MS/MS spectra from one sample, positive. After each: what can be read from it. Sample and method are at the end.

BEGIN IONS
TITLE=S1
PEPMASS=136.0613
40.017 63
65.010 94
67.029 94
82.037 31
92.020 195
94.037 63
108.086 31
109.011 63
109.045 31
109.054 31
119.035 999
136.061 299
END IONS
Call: The ion is C5H6N5+. Likely class: Imidazopyrimidines. A better scan would help confirm this. Elutes at 2.7 min.
Assigned peaks: m/z 136.061 C5H6N5+ precursor | m/z 119.035 C5H3N4+ | m/z 67.029 C3H3N2+ | m/z 40.017 C2H2N+

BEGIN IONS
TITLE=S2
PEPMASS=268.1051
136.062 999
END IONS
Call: Likely Adenosine, Nc1ncnc2c1ncn2C1OC(CO)C(O)C1O (C10H13N5O4, [M+H]+). Elutes at 2.8 min.
Ranked candidates for C10H13N5O4 [M+H]+: Adenosine, Nc1ncnc2c1ncn2C1OC(CO)C(O)C1O, p=0.78 | none of these, p=0.22
Assigned peaks: m/z 136.062 C5H6N5+ protonated adenine

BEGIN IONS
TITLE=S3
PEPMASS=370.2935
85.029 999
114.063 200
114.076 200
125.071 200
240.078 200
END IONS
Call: Best ion formula, uncertain: C21H40NO4+. Elutes at 2.8 min.
Assigned peaks: m/z 85.029 C4H5O2+

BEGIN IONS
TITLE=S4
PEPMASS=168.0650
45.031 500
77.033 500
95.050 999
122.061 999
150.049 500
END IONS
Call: C8H10NO3+; most likely C8H9NO3 as [M+H]+. No structure assigned. Elutes at 2.7 min.
Ranked candidates for C8H9NO3 [M+H]+: Pyridoxal, Cc1ncc(CO)c(C=O)c1O, p=0.27 | 2-amino-2-phenoxyacetic acid, NC(Oc1ccccc1)C(=O)O, p=0.04 | none of these, p=0.69
Assigned peaks: m/z 122.061 C7H8NO+ | m/z 95.050 C6H7O+

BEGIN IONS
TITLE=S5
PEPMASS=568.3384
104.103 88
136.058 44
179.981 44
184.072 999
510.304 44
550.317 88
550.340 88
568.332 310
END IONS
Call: Tentatively the lipid LPC 22:6 (C30H50NO7P, [M+H]+). A better scan would help confirm this. Elutes at 2.8 min.
Assigned peaks: m/z 184.072 C5H15NO4P+

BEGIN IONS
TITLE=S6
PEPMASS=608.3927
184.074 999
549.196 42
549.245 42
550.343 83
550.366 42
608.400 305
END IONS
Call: Likely the lipid PC 22:1;O (C30H59NO9P, [M]+). Elutes at 2.7 min.

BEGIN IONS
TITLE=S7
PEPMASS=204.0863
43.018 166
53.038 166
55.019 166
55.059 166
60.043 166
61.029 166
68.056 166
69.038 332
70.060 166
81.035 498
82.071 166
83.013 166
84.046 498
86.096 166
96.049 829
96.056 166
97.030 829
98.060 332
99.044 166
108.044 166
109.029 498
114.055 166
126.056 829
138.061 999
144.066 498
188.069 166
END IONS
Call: Mass differences fit C2H4O2 to 144.066. Low-mass fragments fit 144.066 C6H10NO3+, 114.055 C5H8NO2+, 86.096 C5H12N+, 84.046 C4H6NO+, 83.013 C4H3O2+, 61.029 C2H5O2+, 53.038 C4H5+, 43.018 C2H3O+. Possible markers: 86.096 (leucine or isoleucine immonium), 84.046 (glutamate or glutamine fragment). Elutes at 2.8 min.

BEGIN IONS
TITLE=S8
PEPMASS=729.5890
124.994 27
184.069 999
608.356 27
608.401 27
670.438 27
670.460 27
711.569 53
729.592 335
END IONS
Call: Best ion formula, uncertain: C41H82N2O6P+. A better scan would help confirm this. Elutes at 2.8 min.

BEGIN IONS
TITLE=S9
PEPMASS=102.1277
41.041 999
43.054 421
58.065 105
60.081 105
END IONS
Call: C6H16N+; most likely C6H15N as [M+H]+. No structure assigned. Some main peaks are unassigned, so the spectrum may be mixed. Elutes at 2.7 min.

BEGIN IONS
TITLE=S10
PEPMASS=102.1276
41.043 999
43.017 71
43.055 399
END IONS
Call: The ion is C6H16N+. Some main peaks are unassigned, so the spectrum may be mixed. Elutes at 2.7 min.

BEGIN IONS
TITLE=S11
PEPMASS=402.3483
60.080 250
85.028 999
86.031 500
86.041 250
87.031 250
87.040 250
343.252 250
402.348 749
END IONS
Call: The ion is C23H46NO4+. What was isolated is the M+2 isotope of that ion. Elutes at 2.7 min.

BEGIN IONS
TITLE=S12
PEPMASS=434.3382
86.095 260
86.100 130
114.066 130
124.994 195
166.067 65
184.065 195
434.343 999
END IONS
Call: Best ion formula, uncertain: C23H49NO4P+. Elutes at 2.8 min.

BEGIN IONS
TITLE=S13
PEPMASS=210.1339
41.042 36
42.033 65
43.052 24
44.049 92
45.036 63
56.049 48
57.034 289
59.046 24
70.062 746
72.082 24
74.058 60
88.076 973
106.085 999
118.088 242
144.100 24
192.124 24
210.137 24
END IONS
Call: Likely bis-tris, OCCN(CCO)C(CO)(CO)CO (C8H19NO5, [M+H]+). Elutes at 2.8 min.
Ranked candidates for C8H19NO5 [M+H]+: bis-tris, OCCN(CCO)C(CO)(CO)CO, p=0.76 | none of these, p=0.24
Assigned peaks: m/z 106.085 C4H12NO2+ (piece *N(CCO)CCO) | m/z 88.076 C4H10NO+ | m/z 57.034 C3H5O+ | m/z 56.049 C3H6N+ | m/z 44.049 C2H6N+ | m/z 42.033 C2H4N+

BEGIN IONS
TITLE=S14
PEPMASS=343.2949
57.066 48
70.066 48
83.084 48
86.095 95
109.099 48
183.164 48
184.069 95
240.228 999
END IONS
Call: Best ion formula, uncertain: C19H39N2O3+. A better scan would help confirm this. Some main peaks are unassigned, so the spectrum may be mixed. Elutes at 2.7 min.

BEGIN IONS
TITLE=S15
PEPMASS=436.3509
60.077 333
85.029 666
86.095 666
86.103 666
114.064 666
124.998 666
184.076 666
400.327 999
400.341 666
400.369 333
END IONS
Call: Best ion formula, uncertain: C23H51NO4P+. A better scan would help confirm this. Elutes at 2.8 min.

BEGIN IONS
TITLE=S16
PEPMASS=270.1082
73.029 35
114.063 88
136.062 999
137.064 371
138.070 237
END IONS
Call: [M+H]+ of C10H13N5O4; best candidate, uncertain: Adenosine, Nc1ncnc2c1ncn2C1OC(CO)C(O)C1O. What was isolated is the M+2 isotope of that ion. Elutes at 2.7 min.

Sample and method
Sample origin: Homo sapiens
Acquired on: ABI Sciex 6600 TripleTOF
Strain: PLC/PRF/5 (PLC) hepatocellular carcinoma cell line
Genotype: wild type
Material: Cultured cells
This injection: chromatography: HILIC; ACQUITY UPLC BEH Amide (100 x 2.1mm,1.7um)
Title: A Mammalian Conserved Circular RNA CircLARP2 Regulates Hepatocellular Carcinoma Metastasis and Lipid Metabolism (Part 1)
